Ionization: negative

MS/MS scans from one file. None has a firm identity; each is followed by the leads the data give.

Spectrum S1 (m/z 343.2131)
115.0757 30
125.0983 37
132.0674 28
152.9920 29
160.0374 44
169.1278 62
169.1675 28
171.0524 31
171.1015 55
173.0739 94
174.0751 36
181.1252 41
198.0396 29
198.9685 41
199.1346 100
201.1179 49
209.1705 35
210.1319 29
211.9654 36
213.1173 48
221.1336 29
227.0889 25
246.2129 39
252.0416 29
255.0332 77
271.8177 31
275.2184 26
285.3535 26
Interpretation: Ion formula probably C18H31O6-. Much of the strong signal is not assigned to this ion.

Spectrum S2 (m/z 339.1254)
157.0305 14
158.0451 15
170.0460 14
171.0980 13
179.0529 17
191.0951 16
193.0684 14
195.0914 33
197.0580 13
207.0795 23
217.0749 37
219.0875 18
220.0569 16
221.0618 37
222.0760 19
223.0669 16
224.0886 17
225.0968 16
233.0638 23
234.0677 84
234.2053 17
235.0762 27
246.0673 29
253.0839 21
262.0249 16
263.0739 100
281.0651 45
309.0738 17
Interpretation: Ion formula probably C20H19O5-. Much of the strong signal is not assigned to this ion.

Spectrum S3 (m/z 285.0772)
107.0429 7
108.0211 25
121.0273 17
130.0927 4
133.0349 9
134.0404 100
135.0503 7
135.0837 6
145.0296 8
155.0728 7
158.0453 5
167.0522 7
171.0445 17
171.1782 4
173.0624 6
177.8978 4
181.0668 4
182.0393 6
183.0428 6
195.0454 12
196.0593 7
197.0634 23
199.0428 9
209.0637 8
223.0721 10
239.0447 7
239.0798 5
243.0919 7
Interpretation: Ion C16H13O5-, likely [M-H]- of C16H14O5; structure open. Much of the strong signal is not assigned to this ion.

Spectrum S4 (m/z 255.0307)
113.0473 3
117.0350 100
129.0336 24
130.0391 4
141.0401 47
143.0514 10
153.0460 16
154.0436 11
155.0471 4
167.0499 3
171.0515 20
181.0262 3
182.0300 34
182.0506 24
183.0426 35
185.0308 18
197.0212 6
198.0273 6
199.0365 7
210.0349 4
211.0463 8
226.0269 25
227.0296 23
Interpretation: Ion C14H7O5-, likely [M-H]- of C14H8O5; structure open. Much of the strong signal is not assigned to this ion.

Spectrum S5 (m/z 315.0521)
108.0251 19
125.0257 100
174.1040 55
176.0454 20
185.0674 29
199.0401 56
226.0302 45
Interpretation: Ion formula probably C16H11O7-. Much of the strong signal is not assigned to this ion.

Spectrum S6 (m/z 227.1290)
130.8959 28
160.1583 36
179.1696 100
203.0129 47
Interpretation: Ion formula probably C12H19O4-. Much of the strong signal is not assigned to this ion.

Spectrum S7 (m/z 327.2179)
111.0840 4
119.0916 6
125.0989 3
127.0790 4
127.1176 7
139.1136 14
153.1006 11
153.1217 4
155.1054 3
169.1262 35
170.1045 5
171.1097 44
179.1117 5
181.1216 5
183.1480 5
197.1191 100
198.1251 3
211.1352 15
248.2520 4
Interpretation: Ion C18H31O5-, likely [M-H]- of C18H32O5; structure open. Estimated probability 0.80.
Assigned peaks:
  139.1136 = C9H15O- loss of C9H16O4
  197.1191 = C11H17O3- loss of C7H14O2
  211.1352 = C12H19O3- loss of C6H12O2

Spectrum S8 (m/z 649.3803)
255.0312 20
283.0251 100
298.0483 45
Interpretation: Ion formula probably C39H53O8-. Estimated probability 0.57.
Assigned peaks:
  298.0483 = C16H10O6-•

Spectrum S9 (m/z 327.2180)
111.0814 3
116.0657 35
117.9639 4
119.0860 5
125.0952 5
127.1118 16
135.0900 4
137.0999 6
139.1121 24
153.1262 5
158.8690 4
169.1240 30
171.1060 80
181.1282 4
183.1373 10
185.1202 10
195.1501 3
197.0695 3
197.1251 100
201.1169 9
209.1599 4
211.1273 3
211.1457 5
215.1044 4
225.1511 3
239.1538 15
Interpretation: Ion C18H31O5-, likely [M-H]- of C18H32O5; structure open. Much of the strong signal is not assigned to this ion.

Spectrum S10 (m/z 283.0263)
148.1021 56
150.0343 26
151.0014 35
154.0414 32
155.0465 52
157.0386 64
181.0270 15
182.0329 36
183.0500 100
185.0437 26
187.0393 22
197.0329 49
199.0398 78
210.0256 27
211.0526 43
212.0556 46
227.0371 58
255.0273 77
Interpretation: Ion C15H7O6-, likely [M-H]- of C15H8O6; structure open. Much of the strong signal is not assigned to this ion.

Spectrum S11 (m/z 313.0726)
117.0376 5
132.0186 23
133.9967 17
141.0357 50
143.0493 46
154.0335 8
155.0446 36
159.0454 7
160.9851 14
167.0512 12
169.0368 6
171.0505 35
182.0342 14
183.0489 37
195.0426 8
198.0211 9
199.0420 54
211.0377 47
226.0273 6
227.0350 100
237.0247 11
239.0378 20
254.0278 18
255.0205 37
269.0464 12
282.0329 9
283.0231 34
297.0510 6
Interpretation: The ion is C17H13O6-. Much of the strong signal is not assigned to this ion.

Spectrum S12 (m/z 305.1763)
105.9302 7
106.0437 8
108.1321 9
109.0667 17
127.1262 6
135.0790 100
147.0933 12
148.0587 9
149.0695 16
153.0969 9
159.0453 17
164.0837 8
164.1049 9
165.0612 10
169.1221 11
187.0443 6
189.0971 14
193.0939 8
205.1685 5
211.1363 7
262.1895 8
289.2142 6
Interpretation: Ion formula probably C18H25O4-. Much of the strong signal is not assigned to this ion.

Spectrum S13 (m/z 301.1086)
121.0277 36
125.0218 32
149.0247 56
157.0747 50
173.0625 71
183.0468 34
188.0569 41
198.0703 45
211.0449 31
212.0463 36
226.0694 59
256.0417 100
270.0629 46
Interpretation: Ion formula probably C17H17O5-. Much of the strong signal is not assigned to this ion.

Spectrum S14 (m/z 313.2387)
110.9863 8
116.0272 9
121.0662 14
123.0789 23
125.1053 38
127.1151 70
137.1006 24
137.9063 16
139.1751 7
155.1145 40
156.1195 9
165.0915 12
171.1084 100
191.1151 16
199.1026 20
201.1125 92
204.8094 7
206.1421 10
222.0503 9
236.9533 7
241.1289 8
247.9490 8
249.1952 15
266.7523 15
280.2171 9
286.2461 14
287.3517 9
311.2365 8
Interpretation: Ion C18H33O4-, likely [M-H]- of C18H34O4; structure open. Much of the strong signal is not assigned to this ion.

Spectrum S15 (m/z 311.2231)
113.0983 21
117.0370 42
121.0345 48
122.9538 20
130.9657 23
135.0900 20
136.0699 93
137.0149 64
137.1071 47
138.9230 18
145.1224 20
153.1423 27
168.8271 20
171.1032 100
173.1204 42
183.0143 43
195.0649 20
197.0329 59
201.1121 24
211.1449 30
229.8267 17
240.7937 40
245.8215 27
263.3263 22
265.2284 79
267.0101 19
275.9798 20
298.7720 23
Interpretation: Ion C18H31O4-, likely [M-H]- of C18H32O4; structure open. Much of the strong signal is not assigned to this ion.

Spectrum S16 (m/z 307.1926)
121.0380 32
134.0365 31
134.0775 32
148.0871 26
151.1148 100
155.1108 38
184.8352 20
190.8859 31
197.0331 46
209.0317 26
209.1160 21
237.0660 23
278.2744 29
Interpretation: Ion formula probably C18H27O4-. Much of the strong signal is not assigned to this ion.

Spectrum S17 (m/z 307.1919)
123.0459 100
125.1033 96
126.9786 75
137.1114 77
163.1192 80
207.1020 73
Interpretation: Ion formula probably C18H27O4-. Much of the strong signal is not assigned to this ion.

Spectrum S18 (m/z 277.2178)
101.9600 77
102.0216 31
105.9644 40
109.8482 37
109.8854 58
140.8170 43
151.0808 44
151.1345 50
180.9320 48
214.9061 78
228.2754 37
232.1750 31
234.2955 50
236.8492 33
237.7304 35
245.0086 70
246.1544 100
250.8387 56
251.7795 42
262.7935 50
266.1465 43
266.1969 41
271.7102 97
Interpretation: Ion formula probably C18H29O2-. Much of the strong signal is not assigned to this ion.

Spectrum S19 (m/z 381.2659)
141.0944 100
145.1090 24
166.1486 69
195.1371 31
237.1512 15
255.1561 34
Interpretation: Ion formula probably C22H37O5-. Much of the strong signal is not assigned to this ion.
